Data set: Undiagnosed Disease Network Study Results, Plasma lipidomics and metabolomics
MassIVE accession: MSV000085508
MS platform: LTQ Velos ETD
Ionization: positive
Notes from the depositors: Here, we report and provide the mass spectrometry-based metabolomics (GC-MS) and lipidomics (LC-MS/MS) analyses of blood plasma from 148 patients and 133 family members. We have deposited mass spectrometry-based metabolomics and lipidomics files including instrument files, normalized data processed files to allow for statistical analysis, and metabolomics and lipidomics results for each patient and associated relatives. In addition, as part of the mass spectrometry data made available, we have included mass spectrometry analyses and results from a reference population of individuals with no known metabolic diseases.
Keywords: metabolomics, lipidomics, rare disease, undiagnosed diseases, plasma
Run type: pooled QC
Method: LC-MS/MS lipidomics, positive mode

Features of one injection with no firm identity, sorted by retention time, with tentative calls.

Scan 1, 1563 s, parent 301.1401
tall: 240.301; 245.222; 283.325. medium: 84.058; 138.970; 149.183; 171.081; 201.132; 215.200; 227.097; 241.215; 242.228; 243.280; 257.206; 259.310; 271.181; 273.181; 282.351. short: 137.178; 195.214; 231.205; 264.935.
Ion formula probably C16H22NaO4+. This scan alone may not settle the call.

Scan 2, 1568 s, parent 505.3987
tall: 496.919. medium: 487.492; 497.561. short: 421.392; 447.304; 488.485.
Likely siloxane background ion. This scan alone may not settle the call.

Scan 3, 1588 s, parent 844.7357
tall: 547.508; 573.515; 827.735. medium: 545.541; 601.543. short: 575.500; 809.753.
Ion formula probably C53H98NO6+. This scan alone may not settle the call.

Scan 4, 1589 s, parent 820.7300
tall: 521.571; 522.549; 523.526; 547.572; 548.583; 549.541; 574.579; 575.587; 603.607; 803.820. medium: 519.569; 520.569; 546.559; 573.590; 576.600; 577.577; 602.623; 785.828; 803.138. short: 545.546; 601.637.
Ion formula probably C51H96NO6+. The selected precursor is its M+2 isotope peak.

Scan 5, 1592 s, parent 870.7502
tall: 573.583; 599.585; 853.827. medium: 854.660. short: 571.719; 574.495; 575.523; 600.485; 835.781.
Ion formula probably C55H100NO6+. This scan alone may not settle the call.

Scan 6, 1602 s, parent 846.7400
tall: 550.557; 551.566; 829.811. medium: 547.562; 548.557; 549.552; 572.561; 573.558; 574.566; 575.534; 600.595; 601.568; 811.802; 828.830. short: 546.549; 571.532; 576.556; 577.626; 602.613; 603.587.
Ion formula probably C53H98NO6+. The selected precursor is its M+2 isotope peak.

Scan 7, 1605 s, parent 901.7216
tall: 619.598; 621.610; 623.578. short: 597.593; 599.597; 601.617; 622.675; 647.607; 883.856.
Ion formula C57H98NaO6+; adduct and structure open. Likely class: Glycerolipids. This scan alone may not settle the call.

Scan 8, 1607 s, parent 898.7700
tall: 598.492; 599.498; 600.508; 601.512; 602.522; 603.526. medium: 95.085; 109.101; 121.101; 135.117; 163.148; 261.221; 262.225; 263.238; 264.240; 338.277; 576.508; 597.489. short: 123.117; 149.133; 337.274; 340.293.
Ion formula probably C57H102NO6+. The selected precursor is its M+2 isotope peak.

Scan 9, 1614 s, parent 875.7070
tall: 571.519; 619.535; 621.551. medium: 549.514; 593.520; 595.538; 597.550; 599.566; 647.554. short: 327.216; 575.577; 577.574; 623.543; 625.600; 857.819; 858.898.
Ion formula probably C55H96NaO6+. This scan alone may not settle the call.

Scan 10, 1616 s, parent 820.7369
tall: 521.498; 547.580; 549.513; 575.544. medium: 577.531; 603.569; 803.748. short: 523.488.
Ion formula C51H98NO6+; adduct and structure open. This scan alone may not settle the call.

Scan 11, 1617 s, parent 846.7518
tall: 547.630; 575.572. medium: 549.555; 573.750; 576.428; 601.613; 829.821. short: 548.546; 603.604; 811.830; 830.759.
Ion formula probably C53H100NO6+. This scan alone may not settle the call.

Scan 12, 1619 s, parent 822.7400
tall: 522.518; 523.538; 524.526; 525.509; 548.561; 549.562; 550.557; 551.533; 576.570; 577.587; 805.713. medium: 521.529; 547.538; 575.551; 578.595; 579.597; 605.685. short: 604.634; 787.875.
Ion formula probably C51H98NO6+. The selected precursor is its M+2 isotope peak.

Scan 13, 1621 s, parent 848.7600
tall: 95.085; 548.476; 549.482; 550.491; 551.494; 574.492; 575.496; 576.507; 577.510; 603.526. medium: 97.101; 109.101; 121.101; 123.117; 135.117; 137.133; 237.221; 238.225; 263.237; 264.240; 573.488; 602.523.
Ion formula probably C53H100NO6+. The selected precursor is its M+2 isotope peak.

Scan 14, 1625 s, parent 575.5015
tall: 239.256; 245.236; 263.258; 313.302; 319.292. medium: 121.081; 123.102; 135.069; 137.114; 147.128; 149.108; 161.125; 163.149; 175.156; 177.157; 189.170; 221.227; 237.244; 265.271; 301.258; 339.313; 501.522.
Ion formula C37H67O4+; adduct and structure open. This scan alone may not settle the call. Much of the strong signal is not assigned to this ion.

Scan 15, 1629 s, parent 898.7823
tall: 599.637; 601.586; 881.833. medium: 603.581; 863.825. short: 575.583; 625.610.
Ion formula C57H104NO6+; adduct and structure open. This scan alone may not settle the call. Much of the strong signal is not assigned to this ion.

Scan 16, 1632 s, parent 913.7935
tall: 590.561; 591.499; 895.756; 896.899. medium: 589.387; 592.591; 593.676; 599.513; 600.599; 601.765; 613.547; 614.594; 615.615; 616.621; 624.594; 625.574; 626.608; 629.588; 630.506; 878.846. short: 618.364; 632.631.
Ion formula probably C57H105N2O6+. Another ion of the same compound would help confirm this.

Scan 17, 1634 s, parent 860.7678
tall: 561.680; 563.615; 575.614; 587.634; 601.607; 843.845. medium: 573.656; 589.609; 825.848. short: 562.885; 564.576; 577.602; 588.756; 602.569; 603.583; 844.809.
Ion formula probably C54H102NO6+.

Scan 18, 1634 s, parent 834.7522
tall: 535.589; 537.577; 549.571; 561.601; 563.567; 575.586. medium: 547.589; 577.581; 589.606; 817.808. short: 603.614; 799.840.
Ion formula C52H100NO6+; adduct and structure open. This scan alone may not settle the call.

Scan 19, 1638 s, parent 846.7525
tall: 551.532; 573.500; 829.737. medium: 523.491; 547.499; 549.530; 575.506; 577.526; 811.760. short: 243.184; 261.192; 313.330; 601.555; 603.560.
Ion formula probably C53H100NO6+.

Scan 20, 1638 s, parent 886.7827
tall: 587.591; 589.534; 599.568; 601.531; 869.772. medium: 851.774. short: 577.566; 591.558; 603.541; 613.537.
Ion formula probably C56H104NO6+. Much of the strong signal is not assigned to this ion.

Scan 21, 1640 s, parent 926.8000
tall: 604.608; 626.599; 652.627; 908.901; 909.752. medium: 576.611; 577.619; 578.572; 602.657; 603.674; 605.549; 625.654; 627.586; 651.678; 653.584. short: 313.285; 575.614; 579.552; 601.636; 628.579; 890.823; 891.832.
Ion formula probably C59H106NO6+. The selected precursor is its M+2 isotope peak.

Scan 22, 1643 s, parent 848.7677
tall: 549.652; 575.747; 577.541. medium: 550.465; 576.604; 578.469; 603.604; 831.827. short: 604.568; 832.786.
Ion formula probably C53H102NO6+.
